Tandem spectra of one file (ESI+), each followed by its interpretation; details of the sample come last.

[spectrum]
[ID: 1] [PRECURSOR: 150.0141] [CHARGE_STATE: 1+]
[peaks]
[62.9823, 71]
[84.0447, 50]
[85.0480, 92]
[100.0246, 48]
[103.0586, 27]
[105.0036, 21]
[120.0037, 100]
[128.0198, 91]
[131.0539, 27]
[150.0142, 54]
Losses from the precursor: CH2O to 120.0037. No formula scored well. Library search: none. Retention 14 s.

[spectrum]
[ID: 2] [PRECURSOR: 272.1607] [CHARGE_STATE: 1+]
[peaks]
[70.0655, 84] C4H8N+
[72.0812, 10] C4H10N+
[86.0967, 9] C5H12N+
[116.0710, 5] C5H10NO2+
[120.0813, 8] C8H10N+
[127.0871, 100] C6H11N2O+
[128.0904, 7]
[155.0819, 56] C7H11N2O2+
[215.1395, 20] C10H19N2O3+ loss of C2H3NO
[272.1609, 9] C12H22N3O4+ (precursor)
[M+H]+ of C12H21N3O4; a weak lead is Gly-Pro-Val, CC(C)C(NC(=O)C1CCCN1C(=O)CN)C(=O)O or something close to it. Class: Polypeptides. Confidence 0.67. Retention 30 s.
Structure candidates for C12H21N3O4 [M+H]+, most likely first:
- 67% Gly-Pro-Val, CC(C)C(NC(=O)C1CCCN1C(=O)CN)C(=O)O
- 33% none of these

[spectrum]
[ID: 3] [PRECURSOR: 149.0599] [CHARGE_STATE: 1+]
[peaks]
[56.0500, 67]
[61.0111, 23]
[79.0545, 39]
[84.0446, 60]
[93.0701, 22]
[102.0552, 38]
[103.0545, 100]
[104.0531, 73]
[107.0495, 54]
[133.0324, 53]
Ion C9H9O2+, likely [M+H]+ of C9H8O2; structure open. Retention 32 s.

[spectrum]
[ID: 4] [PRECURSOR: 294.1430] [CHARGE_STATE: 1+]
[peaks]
[70.0655, 4]
[84.0810, 16] C5H10N+
[86.0966, 5] C5H12N+
[120.0813, 100] C8H10N+
[121.0845, 5]
[129.1028, 5] C6H13N2O+
[130.0505, 4]
[148.0610, 13] C5H10NO4+
[195.0750, 5] C7H12N2NaO3+ loss of C5H9NO
[294.1430, 8] C12H21N3NaO4+ (precursor)
Ion C12H21N3NaO4+, likely [M+Na]+ of C12H21N3O4; structure open. This ion alone may not settle the call. Confidence 0.82. Retention 33 s.

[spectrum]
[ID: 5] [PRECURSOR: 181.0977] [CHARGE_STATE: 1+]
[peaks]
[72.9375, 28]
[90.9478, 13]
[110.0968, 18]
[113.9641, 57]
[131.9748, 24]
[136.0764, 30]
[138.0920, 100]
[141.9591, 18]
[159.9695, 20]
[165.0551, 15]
Ion formula C9H13N2O2+; adduct and structure open. Some main peaks are unassigned, so the spectrum may be mixed. Retention 41 s.

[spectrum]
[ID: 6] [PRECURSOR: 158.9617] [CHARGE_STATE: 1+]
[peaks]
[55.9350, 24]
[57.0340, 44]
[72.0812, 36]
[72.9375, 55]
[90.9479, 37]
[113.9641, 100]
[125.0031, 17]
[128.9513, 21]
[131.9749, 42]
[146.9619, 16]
Probably not a sample metabolite as such: iron adduct ion, FeC3H5NO3+. Confidence 0.96. Retention 49 s.

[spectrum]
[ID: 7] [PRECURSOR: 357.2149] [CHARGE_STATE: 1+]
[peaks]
[70.0656, 20] C4H8N+
[72.0812, 12] C4H10N+
[84.0811, 7] C5H10N+
[86.0967, 100] C5H12N+
[116.0710, 5] C5H10NO2+
[129.1029, 12] C6H13N2O+
[131.1185, 12] C6H15N2O+
[133.0615, 7] C4H9N2O3+
[199.1816, 17] C11H23N2O+
[242.1505, 14] C11H20N3O3+
[M+H]+ of C16H28N4O5; a weak lead is Ile-Gln-Pro, CCC(C)C(N)C(=O)NC(CCC(N)=O)C(=O)N1CCCC1C(=O)O or something close to it. Class: Carboxylic acids and derivatives. Confidence 0.50. Retention 55 s.

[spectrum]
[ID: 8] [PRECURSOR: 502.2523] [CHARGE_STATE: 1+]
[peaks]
[70.0655, 100] C4H8N+
[72.0812, 11] C4H10N+
[86.0966, 18] C5H12N+
[186.0882, 13] C7H12N3O3+
[199.1088, 32] C9H15N2O3+
[227.1030, 38] C10H15N2O4+
[228.1068, 7]
[229.1186, 17] C10H17N2O4+
[344.1822, 51] C15H26N3O6+
[345.1854, 14]
Ion C21H36N5O9+, likely [M+H]+ of C21H35N5O9; structure open. Confidence 0.77. Retention 76 s.

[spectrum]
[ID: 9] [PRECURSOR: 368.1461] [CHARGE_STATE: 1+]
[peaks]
[72.0812, 58] C4H10N+
[86.0966, 28] C5H12N+
[110.0716, 100] C5H8N3+
[120.0813, 82] C8H10N+
[136.0764, 36] C8H10NO+
[157.0611, 63] C6H9N2O3+
[159.1130, 56] C7H15N2O2+
[166.0868, 88] C9H12NO2+
[182.0819, 30] C9H12NO3+
[209.1404, 32]
[M+H]+ of C16H21N3O7; a weak lead is Ser-Asp-Phe, NC(CO)C(=O)NC(CC(=O)O)C(=O)NC(Cc1ccccc1)C(=O)O or something close to it. Class: Polypeptides. Confidence 0.52. Retention 79 s.
Structure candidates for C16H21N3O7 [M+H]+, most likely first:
- 35% Ser-Asp-Phe, NC(CO)C(=O)NC(CC(=O)O)C(=O)NC(Cc1ccccc1)C(=O)O
- 65% none of these

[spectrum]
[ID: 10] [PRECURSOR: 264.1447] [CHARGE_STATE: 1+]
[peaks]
[70.0655, 19] C4H8N+
[72.0811, 20] C4H10N+
[84.0810, 18] C5H10N+
[86.0966, 73] C5H12N+
[110.0717, 10]
[120.0812, 100] C8H10N+
[122.0717, 95]
[129.1027, 11]
[144.0483, 25]
[175.1195, 9]
Tentative composition C11H22NO6+. This spectrum alone may not be enough to confirm it. Confidence 0.68. Retention 96 s.

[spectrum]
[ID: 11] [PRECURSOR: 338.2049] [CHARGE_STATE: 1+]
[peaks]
[72.0812, 11] C4H10N+
[86.0967, 19] C5H12N+
[120.0812, 18] C8H10N+
[136.0764, 12] C8H10NO+
[140.0689, 17] C5H11NNaO2+
[145.0978, 21] C6H13N2O2+
[166.0867, 12] C9H12NO2+
[173.0926, 15] C7H13N2O3+
[239.1370, 48] C10H20N2NaO3+ loss of C5H9NO
[338.2056, 100] C15H29N3NaO4+ (precursor)
Tentative composition C15H29N3NaO4+. Confidence 0.66. Retention 97 s.
Structure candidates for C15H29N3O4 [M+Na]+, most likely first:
- 39% CC(C)C(N)C(=O)NC(C(=O)NC(C(=O)O)C(C)C)C(C)C
- 61% none of these

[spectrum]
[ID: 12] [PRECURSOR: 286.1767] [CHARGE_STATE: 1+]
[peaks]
[70.0655, 20] C4H8N+
[72.0812, 8] C4H10N+
[75.0556, 7] C2H7N2O+
[86.0967, 42] C5H12N+
[116.0710, 100] C5H10NO2+
[117.0743, 6]
[118.0866, 3]
[127.0871, 4]
[143.1185, 82] C7H15N2O+
[171.1132, 14] C8H15N2O2+
[M+H]+ of C13H23N3O4; a weak lead is Ala-Val-Pro, CC(N)C(=O)NC(C(=O)N1CCCC1C(=O)O)C(C)C or something close to it. Class: Carboxylic acids and derivatives. Confidence 0.52. Retention 99 s.
Structure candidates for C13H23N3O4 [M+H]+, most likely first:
- 42% Ala-Val-Pro, CC(N)C(=O)NC(C(=O)N1CCCC1C(=O)O)C(C)C
- 4% Val-Ala-Pro, CC(NC(=O)C(N)C(C)C)C(=O)N1CCCC1C(=O)O
- 4% CC(C)CC(N)C(=O)NCC(=O)N1CCCC1C(=O)O
- 50% none of these

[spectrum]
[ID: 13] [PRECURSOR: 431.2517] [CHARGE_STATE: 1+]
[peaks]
[70.0655, 13] C4H8N+
[72.0812, 31] C4H10N+
[86.0966, 100] C5H12N+
[110.0716, 23] C5H8N3+
[118.0867, 10] C5H12NO2+
[136.0764, 12] C8H10NO+
[189.1241, 12] C8H17N2O3+
[215.1395, 24] C10H19N2O3+
[223.1080, 12] C11H15N2O3+
[243.1343, 20] C11H19N2O4+
[M+H]+ of C19H34N4O7; a weak lead is CCC(C)C(N)C(=O)NC(C)C(=O)NC(C(=O)NC(CCC(=O)O)C(=O)O)C(C)C or something close to it. Confidence 0.51. Retention 102 s.

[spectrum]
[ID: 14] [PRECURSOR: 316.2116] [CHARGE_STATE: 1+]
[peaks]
[72.0811, 21] C4H10N+
[86.0966, 30] C5H12N+
[87.0555, 10]
[102.0916, 100] C5H12NO+
[123.1172, 19] C9H15+
[159.1131, 71]
[173.1290, 39]
[187.1084, 17]
[201.1243, 8]
[316.2123, 39] C16H30NO5+ (precursor)
Ion C16H30NO5+, likely [M+H]+ of C16H29NO5; structure open. A better scan would help confirm this. Confidence 0.81. Retention 107 s.
Structure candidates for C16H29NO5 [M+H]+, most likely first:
- 9% COC(=O)CCC(=O)OCCN1C(C)(C)CC(O)CC1(C)C
- 3% CC1(C)CC(OC(=O)CCCC(=O)O)CC(C)(C)N1CCO (in silico)
- 88% none of these

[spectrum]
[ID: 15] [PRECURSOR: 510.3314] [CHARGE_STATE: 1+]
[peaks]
[70.0655, 40] C4H8N+
[72.0812, 16] C4H10N+
[86.0966, 3]
[116.0710, 17] C5H10NO2+
[171.1496, 13] C9H19N2O+
[197.1295, 4]
[199.1451, 14] C10H19N2O2+
[213.1241, 100] C10H17N2O3+
[214.1276, 12]
[312.1924, 3]
[M+H]+ of C25H43N5O6; a weak lead is CC(C)C(N)C(=O)NC(C(=O)NC(C(=O)N1CCCC1C(=O)N1CCCC1C(=O)O)C(C)C)C(C)C or something close to it. Class: Polypeptides. Confidence 0.66. Retention 115 s.
Structure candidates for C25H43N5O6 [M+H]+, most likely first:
- 66% CC(C)C(N)C(=O)NC(C(=O)NC(C(=O)N1CCCC1C(=O)N1CCCC1C(=O)O)C(C)C)C(C)C
- 34% none of these

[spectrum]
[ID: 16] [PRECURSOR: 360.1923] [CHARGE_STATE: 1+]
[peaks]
[70.0656, 100] C4H8N+
[72.0812, 50] C4H10N+
[86.0967, 43] C5H12N+
[116.0711, 28] C5H10NO2+
[120.0813, 26] C8H10N+
[185.1657, 13] C10H21N2O+
[201.1243, 15] C9H17N2O3+
[217.1340, 56] C13H17N2O+
[229.1187, 13] C10H17N2O4+
[245.1290, 26] C14H17N2O2+
Ion C19H26N3O4+, likely [M+H]+ of C19H25N3O4; structure open. Confidence 0.87. Retention 121 s.
Structure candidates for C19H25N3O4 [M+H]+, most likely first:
- 49% Pro-Phe-Pro, O=C(NC(Cc1ccccc1)C(=O)N1CCCC1C(=O)O)C1CCCN1
- 6% Phe-Pro-Pro, NC(Cc1ccccc1)C(=O)N1CCCC1C(=O)N1CCCC1C(=O)O
- 45% none of these

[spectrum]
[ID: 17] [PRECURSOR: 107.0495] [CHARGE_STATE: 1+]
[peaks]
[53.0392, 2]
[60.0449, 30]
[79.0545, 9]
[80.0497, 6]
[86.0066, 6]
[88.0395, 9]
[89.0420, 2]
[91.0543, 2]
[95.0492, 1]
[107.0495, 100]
Tentative composition C7H7O+. Possibly formed in the source. Retention 137 s.

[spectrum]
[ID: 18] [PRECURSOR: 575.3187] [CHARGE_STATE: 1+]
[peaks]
[70.0655, 58] C4H8N+
[72.0811, 28] C4H10N+
[86.0967, 100] C5H12N+
[110.0717, 22] C5H8N3+
[120.0813, 20] C8H10N+
[211.1447, 15] C11H19N2O2+
[365.1794, 19]
[462.2334, 43] C20H33N5NaO6+
[463.2361, 14]
[575.3172, 73] C26H44N6NaO7+ (precursor)
[M+Na]+ of C26H44N6O7; a weak lead is CCC(C)C(NC(=O)C(N)CC(N)=O)C(=O)N1CCCC1C(=O)N1CCCC1C(=O)NC(CC(C)C)C(=O)O or something close to it. This ion alone may not settle the call. Confidence 0.52. Retention 150 s.

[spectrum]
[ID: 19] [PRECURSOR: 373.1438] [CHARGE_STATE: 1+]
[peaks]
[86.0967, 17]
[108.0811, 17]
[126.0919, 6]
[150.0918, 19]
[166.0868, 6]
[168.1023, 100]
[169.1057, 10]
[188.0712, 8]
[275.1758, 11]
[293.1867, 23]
Losses from the precursor: SO3 to 293.1867. Fragments with one fitting formula: 150.0918 C9H12NO+, 126.0919 C7H12NO+, 108.0811 C7H10N+, 86.0967 C5H12N+. Commonly read as 86.0967 (leucine or isoleucine immonium), though other structures fit. Candidate ion formulas, none certain: C16H25N2O6S+, score 0.47. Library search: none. Retention 157 s.

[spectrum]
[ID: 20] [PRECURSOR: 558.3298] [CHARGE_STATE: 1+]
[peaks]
[70.0655, 100] C4H8N+
[72.0812, 17] C4H10N+
[86.0966, 35] C5H12N+
[126.0556, 9] C6H8NO2+
[171.1497, 8] C9H19N2O+
[187.1086, 9] C8H15N2O3+
[263.1396, 72] C14H19N2O3+
[264.1428, 11]
[360.1924, 98] C19H26N3O4+
[361.1960, 22]
[M+H]+ of C29H43N5O6; probably CC(C)C(N)C(=O)NC(C(=O)N1CCCC1C(=O)N1CCCC1C(=O)NC(Cc1ccccc1)C(=O)O)C(C)C or a near isomer. Class: Polypeptides. Confidence 0.77. Retention 158 s.
Structure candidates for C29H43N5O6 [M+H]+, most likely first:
- 77% CC(C)C(N)C(=O)NC(C(=O)N1CCCC1C(=O)N1CCCC1C(=O)NC(Cc1ccccc1)C(=O)O)C(C)C
- 23% none of these

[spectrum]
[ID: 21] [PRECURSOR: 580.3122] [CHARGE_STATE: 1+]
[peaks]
[70.0655, 10] C4H8N+
[86.0966, 100] C5H12N+
[120.0812, 14] C8H10N+
[199.1813, 7] C11H23N2O+
[207.1135, 51] C11H15N2O2+
[233.1497, 7] C10H21N2O4+
[235.1081, 46] C12H15N2O3+
[348.1924, 23] C18H26N3O4+
[433.2437, 8] C20H34N4NaO5+
[580.3127, 11] C29H43N5NaO6+ (precursor)
[M+Na]+ of C29H43N5O6; probably CC(C)C(N)C(=O)NC(C(=O)N1CCCC1C(=O)N1CCCC1C(=O)NC(Cc1ccccc1)C(=O)O)C(C)C or a near isomer. Class: Polypeptides. This ion alone may not settle the call. Confidence 0.74. Retention 159 s.

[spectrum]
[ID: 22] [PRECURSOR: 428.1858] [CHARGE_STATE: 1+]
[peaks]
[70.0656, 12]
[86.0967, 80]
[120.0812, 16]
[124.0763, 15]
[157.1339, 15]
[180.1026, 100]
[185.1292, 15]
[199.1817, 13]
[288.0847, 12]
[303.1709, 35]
Fragments with one fitting formula: 157.1339 C8H17N2O+, 124.0763 C7H10NO+, 120.0812 C8H10N+, 86.0967 C5H12N+, 70.0656 C4H8N+. Commonly read as 120.0812 (phenylalanine immonium), 86.0967 (leucine or isoleucine immonium), though other structures fit. Candidate ion formulas, none certain: C19H30N3O6S+, score 0.49. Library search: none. Retention 161 s.

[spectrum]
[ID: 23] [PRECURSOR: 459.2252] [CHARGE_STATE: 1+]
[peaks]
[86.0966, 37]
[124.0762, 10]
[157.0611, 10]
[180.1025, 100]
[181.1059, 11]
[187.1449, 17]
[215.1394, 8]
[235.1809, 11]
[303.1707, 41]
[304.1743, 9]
Fragments with one fitting formula: 157.0611 C6H9N2O3+, 124.0762 C7H10NO+, 86.0966 C5H12N+. Commonly read as 86.0966 (leucine or isoleucine immonium), though other structures fit. Candidate ion formulas, none certain: C23H31N4O6+, score 0.27. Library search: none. Retention 168 s.

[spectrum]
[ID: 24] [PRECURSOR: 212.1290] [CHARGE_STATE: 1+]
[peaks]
[55.0548, 32] C4H7+
[83.0858, 59] C6H11+
[84.9599, 19]
[88.0759, 16] C4H10NO+
[88.9528, 52]
[126.0919, 100] C7H12NO+ loss of C4H6O2
[138.1285, 17] C9H16N+ loss of C2H2O3
[147.9904, 20]
[194.1186, 44] C11H16NO2+ loss of H2O
[212.1288, 43] C11H18NO3+ (precursor)
Ion C11H18NO3+, likely [M+H]+ of C11H17NO3; structure open. Confidence 0.82. Retention 172 s.

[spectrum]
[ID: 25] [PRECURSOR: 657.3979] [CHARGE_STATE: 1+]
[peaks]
[70.0655, 67] C4H8N+
[72.0812, 22] C4H10N+
[86.0966, 9] C5H12N+
[126.0556, 10] C6H8NO2+
[171.1496, 16] C9H19N2O+
[199.1451, 20] C10H19N2O2+
[263.1396, 64] C14H19N2O3+
[264.1430, 10]
[360.1925, 100] C19H26N3O4+
[361.1959, 23]
[M+H]+ of C34H52N6O7; a weak lead is CC(C)C(N)C(=O)NC(C(=O)NC(C(=O)N1CCCC1C(=O)N1CCCC1C(=O)NC(Cc1ccccc1)C(=O)O)C(C)C)C(C)C or something close to it. Class: Polypeptides. Confidence 0.67. Retention 172 s.
Structure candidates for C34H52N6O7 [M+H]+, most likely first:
- 67% CC(C)C(N)C(=O)NC(C(=O)NC(C(=O)N1CCCC1C(=O)N1CCCC1C(=O)NC(Cc1ccccc1)C(=O)O)C(C)C)C(C)C
- 33% none of these

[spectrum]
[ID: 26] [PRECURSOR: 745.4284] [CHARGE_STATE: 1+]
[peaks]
[70.0656, 30] C4H8N+
[86.0967, 100] C5H12N+
[120.0813, 17] C8H10N+
[187.1085, 39] C8H15N2O3+
[231.1133, 28] C13H15N2O2+
[244.1296, 20] C10H18N3O4+
[248.1399, 25] C13H18N3O2+
[258.1245, 16] C14H16N3O2+
[276.1351, 22] C14H18N3O3+
[389.2190, 25]
Tentative composition C36H57N8O9+. Class: Polypeptides. Confidence 0.69. Retention 173 s.

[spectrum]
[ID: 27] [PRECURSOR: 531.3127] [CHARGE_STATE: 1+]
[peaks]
[126.0225, 100] C2H8NO3S+
[208.0645, 35] C7H14NO4S+
[317.2269, 19]
[335.2375, 61]
[336.2409, 17]
[337.2534, 25]
[460.2524, 34] C26H38NO4S+ loss of H9NO3
[462.2682, 58]
[478.2630, 46] C26H40NO5S+ loss of 2 H2O + NH3
[480.2794, 18]
Tentative composition C26H47N2O7S+. Confidence 0.67. Retention 175 s.
Structure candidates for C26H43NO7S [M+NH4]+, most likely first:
- 14% CC(CCC(=O)NCCS(=O)(=O)O)C1CCC2C3C(=O)C(O)C4CC(O)CCC4(C)C3CCC12C (in silico)
- 86% none of these

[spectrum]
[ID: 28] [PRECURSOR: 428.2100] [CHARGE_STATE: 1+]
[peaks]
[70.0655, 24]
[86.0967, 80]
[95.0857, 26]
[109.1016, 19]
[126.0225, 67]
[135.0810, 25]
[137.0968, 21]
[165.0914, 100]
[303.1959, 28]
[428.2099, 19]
Candidate ion formulas, none certain: C21H34NO6S+, score 0.61. Top candidate: [M+H]+ of C21H33NO6S. Under C21H34NO6S+: assigned ions: 303.1959 C19H27O3+, 165.0914 C10H13O2+, 137.0968 C9H13O+, 135.0810 C9H11O+, 126.0225 C2H8NO3S+, 109.1016 C8H13+, 95.0857 C7H11+, 86.0967 C5H12N+, 70.0655 C4H8N+. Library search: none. Retention 179 s.

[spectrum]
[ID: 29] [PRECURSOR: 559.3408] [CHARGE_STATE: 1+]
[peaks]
[72.0811, 21] C4H10N+
[86.0967, 54] C5H12N+
[88.0395, 18] C3H6NO2+
[126.0225, 100] C2H8NO3S+
[159.1170, 15] C12H15+
[200.1402, 36]
[319.2426, 13] C16H35N2O2S+
[337.2531, 29] C16H37N2O3S+
[462.2680, 31] C26H40NO4S+ loss of C2H11NO3
[480.2784, 40] C26H42NO5S+ loss of C2H9NO2
Tentative composition C28H51N2O7S+. Confidence 0.59. Retention 182 s.
Structure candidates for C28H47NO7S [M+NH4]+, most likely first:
- 11% CC(CCC(=O)NCCS(=O)(=O)O)C1CCC2C3C(=O)CC4CC(OCCO)CCC4(C)C3CCC12C (in silico)
- 89% none of these

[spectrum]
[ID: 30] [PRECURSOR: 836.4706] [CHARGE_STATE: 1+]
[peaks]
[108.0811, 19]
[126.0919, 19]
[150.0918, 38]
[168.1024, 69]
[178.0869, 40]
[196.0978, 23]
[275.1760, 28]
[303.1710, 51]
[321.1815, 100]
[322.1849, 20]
Fragments with one fitting formula: 150.0918 C9H12NO+, 126.0919 C7H12NO+, 108.0811 C7H10N+. No formula scored well. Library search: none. Retention 184 s.

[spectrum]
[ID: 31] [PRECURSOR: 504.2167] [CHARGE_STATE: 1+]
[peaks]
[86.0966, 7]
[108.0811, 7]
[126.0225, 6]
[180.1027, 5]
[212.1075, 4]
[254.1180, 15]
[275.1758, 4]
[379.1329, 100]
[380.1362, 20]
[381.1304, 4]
Fragments with one fitting formula: 108.0811 C7H10N+, 86.0966 C5H12N+. No formula scored well. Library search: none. Retention 185 s.

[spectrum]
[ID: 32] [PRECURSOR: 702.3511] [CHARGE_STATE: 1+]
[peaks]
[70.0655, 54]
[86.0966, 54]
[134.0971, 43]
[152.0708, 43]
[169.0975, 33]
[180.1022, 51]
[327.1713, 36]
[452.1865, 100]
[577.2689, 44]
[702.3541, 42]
Candidate ion formulas, none certain: C41H47F3N3O4+, score 0.84. Top candidate: [M+H]+ of C41H46F3N3O4. Under C41H47F3N3O4+: fragments: 577.2689 C34H36F3N2O3+, 180.1022 C10H14NO2+, 169.0975 C8H13N2O2+, 152.0708 C8H10NO2+, 86.0966 C5H12N+, 70.0655 C4H8N+. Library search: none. Retention 189 s.

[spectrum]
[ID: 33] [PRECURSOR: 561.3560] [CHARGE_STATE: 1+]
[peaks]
[116.0710, 23] C5H10NO2+
[126.0225, 63] C2H8NO3S+
[209.1333, 25]
[319.2428, 27] C16H35N2O2S+
[337.2530, 74] C16H37N2O3S+
[338.2563, 22]
[411.2899, 29]
[462.2678, 100] C26H40NO4S+ loss of C2H13NO3
[463.2710, 39]
[480.2776, 23] C26H42NO5S+ loss of C2H11NO2
Ion C28H53N2O7S+, likely [M+NH4]+ of C28H49NO7S; structure open. Confidence 0.72. Retention 209 s.

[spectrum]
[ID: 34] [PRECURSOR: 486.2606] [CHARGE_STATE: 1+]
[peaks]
[152.0710, 25] C8H10NO2+
[166.0867, 10] C9H12NO2+
[168.1023, 22] C9H14NO2+
[180.1025, 100] C10H14NO2+
[181.1059, 12]
[194.0821, 55] C10H12NO3+
[195.0854, 7]
[293.1865, 13] C16H25N2O3+
[360.1642, 9]
[467.2830, 7]
Ion C26H36N3O6+, likely [M+H]+ of C26H35N3O6; structure open. Confidence 0.78. Retention 216 s.
Structure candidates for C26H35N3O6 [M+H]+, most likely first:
- 12% CCC1C(=O)NC(Cc2[nH]c(Cc3[nH]c(C=O)c(C)c3CCC(=O)O)c(CCC(=O)O)c2C)C1C (in silico)
- 88% none of these

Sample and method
Species: Mus musculus
Mass spectrometer: Q-Exactive
Study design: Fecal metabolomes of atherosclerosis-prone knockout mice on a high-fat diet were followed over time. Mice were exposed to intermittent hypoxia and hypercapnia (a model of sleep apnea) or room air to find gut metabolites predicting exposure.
Material: feces
Project: assorted dataset
Accession: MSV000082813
